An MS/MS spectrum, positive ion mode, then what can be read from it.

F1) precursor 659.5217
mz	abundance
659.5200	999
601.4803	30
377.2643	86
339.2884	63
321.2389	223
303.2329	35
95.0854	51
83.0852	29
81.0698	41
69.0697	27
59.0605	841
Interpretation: Best ion formula, uncertain: C39H72NaO6+. It comes off at 663 s.

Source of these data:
Species: Alternaria
MS platform: Q Exactive
Time: 3 weeks
Material: fungal culture extract
Extract: ethyl acetate
Method: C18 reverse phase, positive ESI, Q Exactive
Data set: Chemical and Genetic Fungal Diversity
